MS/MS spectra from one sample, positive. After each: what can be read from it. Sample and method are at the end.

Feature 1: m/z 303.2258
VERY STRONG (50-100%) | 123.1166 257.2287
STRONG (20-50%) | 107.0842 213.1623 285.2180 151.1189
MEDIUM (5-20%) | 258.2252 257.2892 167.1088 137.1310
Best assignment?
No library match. Formula: undetermined. Retention time: 423 s.

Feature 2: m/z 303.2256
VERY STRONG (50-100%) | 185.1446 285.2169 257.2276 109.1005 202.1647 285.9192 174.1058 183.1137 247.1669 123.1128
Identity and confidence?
Best ion formula, uncertain: C18H32NaO2+. This ion alone may not settle the call. Retention time: 433 s.

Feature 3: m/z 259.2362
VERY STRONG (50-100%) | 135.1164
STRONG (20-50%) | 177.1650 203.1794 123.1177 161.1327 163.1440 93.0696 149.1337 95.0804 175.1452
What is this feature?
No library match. Formula: undetermined. Retention time: 436 s.

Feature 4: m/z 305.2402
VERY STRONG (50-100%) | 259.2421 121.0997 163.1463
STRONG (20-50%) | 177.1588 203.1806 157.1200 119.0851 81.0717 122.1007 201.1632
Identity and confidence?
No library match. Formula: undetermined. Fragments with one fitting formula: 81.0717 C6H9+. Retention time: 436 s.

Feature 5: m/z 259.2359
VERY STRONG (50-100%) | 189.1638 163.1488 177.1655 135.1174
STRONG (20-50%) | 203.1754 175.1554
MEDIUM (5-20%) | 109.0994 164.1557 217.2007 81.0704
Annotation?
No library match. Formula candidates: C14H31N2O2+ (score 0.08, explains 62%). Mass differences fit C4H8 to 203.1754. Retention time: 438 s.

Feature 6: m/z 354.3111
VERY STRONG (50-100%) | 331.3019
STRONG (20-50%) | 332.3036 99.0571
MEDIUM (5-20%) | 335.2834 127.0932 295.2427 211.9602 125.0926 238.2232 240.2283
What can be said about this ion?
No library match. Formula: undetermined. Retention time: 442 s.

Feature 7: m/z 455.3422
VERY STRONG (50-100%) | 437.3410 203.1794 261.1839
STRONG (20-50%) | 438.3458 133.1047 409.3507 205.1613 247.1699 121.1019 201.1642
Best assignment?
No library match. Formula: undetermined. Fragments with one fitting formula: 121.1019 C9H13+. Retention time: 449 s.

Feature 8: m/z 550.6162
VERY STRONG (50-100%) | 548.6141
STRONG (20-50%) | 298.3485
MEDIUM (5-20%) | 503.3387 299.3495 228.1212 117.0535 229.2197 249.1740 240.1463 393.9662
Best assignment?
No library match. Formula: undetermined. Fragments with one fitting formula: 117.0535 C5H9O3+. Retention time: 452 s.

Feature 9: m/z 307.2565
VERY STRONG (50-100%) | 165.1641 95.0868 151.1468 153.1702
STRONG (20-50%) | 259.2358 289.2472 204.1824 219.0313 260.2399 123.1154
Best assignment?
Best ion formula, uncertain: C20H33O2+. The selected precursor is its M+2 isotope peak. Retention time: 452 s.

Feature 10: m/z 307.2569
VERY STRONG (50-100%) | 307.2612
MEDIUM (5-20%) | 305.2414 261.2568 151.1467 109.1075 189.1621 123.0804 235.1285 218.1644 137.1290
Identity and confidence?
Best ion formula, uncertain: C20H33O2+. The selected precursor is its M+2 isotope peak. Retention time: 454 s.

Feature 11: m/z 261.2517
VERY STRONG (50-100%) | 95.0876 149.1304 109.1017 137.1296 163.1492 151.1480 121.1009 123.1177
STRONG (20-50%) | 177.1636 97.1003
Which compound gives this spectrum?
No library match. Formula: undetermined. Fragments with one fitting formula: 97.1003 C7H13+. Retention time: 455 s.

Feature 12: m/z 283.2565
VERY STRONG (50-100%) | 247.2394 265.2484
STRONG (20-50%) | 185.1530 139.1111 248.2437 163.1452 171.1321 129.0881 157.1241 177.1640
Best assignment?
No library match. Formula: undetermined. Retention time: 467 s.

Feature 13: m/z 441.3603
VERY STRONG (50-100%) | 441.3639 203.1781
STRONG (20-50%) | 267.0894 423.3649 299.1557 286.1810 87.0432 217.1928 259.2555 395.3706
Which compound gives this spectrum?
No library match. Formula: undetermined. Fragments with one fitting formula: 87.0432 C4H7O2+. Retention time: 470 s.

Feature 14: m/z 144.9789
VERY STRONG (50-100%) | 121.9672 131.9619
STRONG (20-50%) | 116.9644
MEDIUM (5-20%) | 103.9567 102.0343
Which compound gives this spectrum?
Likely inorganic or metal-containing ion. Retention time: 473 s.

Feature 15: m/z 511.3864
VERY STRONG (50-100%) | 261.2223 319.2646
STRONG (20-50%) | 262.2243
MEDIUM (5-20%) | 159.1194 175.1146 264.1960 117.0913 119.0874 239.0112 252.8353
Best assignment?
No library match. Formula: undetermined. Retention time: 476 s.

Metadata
Sample origin: Homo sapiens
Instrument: maXis
Preparation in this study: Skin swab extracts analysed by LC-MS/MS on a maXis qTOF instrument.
Sample metadata: material: skin swab extract
Project: skin swabs
MassIVE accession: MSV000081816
